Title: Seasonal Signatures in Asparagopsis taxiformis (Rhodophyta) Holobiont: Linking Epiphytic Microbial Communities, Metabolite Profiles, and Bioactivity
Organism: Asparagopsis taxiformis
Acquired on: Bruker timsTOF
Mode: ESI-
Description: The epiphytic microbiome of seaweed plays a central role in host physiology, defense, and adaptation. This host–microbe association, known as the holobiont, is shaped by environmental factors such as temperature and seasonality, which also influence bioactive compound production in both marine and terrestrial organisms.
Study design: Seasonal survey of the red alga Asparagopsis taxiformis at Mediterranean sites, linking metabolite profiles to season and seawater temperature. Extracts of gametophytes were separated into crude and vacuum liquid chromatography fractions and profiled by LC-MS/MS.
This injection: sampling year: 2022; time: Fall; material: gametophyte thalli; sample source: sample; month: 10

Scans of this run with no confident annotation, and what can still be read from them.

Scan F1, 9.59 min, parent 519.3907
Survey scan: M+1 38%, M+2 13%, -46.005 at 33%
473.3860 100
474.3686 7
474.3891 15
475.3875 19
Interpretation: Ion formula C28H55O8-; adduct and structure open. This scan alone may not settle the call. (p = 0.91).
Fragment ions: m/z 473.3860 C27H53O6- (loss of CH2O2)

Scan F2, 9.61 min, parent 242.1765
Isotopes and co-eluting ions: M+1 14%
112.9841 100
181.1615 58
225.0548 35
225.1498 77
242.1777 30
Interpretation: Ion formula C13H24NO3-; adduct and structure open.

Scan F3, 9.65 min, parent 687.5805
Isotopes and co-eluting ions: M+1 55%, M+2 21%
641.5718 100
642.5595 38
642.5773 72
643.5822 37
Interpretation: Reads as inorganic or metal-containing ion. (p = 0.80)

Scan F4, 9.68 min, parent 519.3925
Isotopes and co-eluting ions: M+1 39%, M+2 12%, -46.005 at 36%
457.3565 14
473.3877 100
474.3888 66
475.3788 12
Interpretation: Ion formula C28H55O8-; adduct and structure open. This scan alone may not settle the call.

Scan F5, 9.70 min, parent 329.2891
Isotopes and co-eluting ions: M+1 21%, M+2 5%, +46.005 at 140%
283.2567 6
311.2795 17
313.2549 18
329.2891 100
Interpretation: Ion formula probably C20H41OS-. This scan alone may not settle the call.

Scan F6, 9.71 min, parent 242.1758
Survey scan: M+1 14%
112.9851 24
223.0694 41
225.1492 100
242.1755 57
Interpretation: Ion formula probably C13H24NO3-. (p = 0.89).
Fragment ions: m/z 225.1492 C13H21O3- (loss of NH3); m/z 242.1755 C13H24NO3- precursor

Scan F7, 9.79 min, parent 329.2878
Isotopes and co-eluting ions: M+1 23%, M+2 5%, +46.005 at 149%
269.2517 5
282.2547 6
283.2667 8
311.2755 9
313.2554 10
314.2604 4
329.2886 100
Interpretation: Ion formula probably C20H41OS-. This scan alone may not settle the call.

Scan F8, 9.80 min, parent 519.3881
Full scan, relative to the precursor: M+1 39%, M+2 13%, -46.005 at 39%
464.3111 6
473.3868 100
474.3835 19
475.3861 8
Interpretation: Ion formula probably C28H55O8-. (p = 0.72).
Fragment ions: m/z 473.3868 C27H53O6- (loss of CH2O2)

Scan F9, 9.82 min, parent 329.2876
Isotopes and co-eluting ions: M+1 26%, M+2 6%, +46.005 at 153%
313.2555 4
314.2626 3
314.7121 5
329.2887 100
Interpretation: Ion formula probably C20H41OS-. This scan alone may not settle the call.

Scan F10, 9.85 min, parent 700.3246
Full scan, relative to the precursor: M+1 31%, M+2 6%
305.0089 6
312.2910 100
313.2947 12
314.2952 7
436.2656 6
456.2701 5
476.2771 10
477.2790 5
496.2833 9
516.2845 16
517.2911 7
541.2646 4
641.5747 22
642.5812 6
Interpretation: Formula candidates: C39H46N3O9- (81% of fragment height).

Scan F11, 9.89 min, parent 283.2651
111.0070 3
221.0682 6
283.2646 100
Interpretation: Ion formula C18H35O2-; adduct and structure open. This scan alone may not settle the call.

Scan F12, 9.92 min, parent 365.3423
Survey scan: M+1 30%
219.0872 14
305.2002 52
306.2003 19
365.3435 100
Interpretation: Ion formula C24H45O2-; adduct and structure open. This scan alone may not settle the call.

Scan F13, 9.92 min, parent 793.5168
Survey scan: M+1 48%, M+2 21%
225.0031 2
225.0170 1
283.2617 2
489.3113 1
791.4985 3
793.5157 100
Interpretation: Ion formula C41H77O12S-; adduct and structure open. This scan alone may not settle the call.

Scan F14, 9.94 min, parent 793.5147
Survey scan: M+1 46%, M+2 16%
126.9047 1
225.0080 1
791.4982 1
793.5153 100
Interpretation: Ion formula probably C41H77O12S-. This scan alone may not settle the call.

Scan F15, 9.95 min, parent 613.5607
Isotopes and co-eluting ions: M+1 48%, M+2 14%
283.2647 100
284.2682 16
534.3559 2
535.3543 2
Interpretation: Formula candidates: C38H77O3S- (47% of fragment height).

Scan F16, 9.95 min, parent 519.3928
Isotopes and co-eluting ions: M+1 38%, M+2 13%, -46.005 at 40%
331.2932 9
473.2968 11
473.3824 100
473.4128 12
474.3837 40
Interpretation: Ion formula probably C28H55O8-. This scan alone may not settle the call.

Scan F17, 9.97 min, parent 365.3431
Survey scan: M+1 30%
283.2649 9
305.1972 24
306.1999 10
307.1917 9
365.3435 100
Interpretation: Ion formula probably C24H45O2-.

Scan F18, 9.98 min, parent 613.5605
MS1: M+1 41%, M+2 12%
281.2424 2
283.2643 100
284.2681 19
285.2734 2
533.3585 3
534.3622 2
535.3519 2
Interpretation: Formula candidates: C38H77O3S- (43% of fragment height).

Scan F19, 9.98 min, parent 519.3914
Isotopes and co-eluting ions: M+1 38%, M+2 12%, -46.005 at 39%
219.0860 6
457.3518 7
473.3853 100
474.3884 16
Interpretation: Ion formula probably C28H55O8-. (p = 0.72).
Fragment ions: m/z 457.3518 C26H49O6- (loss of C2H6O2); m/z 473.3853 C27H53O6- (loss of CH2O2)

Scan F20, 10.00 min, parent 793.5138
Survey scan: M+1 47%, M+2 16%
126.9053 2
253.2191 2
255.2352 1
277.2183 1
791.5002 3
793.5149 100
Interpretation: Ion formula probably C41H77O12S-. This scan alone may not settle the call.

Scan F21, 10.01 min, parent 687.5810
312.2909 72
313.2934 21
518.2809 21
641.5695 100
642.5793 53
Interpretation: Ion formula probably C40H79O8-. This scan alone may not settle the call. The spectrum may be mixed.

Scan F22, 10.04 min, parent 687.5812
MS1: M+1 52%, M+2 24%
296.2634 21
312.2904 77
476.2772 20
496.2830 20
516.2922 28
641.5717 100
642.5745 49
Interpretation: Ion formula probably C40H79O8-. This scan alone may not settle the call. Some main peaks are unassigned, so the spectrum may be mixed.

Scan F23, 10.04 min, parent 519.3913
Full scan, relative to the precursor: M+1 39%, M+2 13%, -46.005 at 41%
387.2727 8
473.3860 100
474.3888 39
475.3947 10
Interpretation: Ion formula C28H55O8-; adduct and structure open. This scan alone may not settle the call. (p = 0.92).
Fragment ions: m/z 473.3860 C27H53O6- (loss of CH2O2)

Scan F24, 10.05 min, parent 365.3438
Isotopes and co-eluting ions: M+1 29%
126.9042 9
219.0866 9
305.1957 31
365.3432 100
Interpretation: Ion formula probably C24H45O2-.

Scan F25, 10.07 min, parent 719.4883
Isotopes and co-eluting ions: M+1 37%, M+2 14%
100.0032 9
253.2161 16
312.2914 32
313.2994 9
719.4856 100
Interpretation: Ion formula C38H72O10P-; adduct and structure open. This scan alone may not settle the call.

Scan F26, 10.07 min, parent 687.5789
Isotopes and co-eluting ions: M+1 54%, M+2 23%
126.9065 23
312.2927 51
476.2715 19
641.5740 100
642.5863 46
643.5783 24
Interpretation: Ion formula probably C40H79O8-. This scan alone may not settle the call.

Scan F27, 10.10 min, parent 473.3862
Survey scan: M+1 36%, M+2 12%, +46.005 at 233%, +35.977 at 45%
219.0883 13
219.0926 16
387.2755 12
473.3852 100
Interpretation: Ion formula probably C27H53O6-. Another ion of the same compound would help confirm this. (p = 0.70).
Fragment ions: m/z 219.0883 C9H15O6-; m/z 387.2755 C21H39O6- (loss of C6H14); m/z 473.3852 C27H53O6- precursor

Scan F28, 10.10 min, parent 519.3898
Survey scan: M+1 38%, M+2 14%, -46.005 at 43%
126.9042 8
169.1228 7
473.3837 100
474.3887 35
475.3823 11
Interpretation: Ion formula probably C28H55O8-. (p = 0.72).
Fragment ions: m/z 169.1228 C10H17O2-; m/z 473.3837 C27H53O6- (loss of CH2O2)

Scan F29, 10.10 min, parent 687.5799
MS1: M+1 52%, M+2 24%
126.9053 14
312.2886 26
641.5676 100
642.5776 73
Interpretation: Reads as inorganic or metal-containing ion. (p = 0.80)
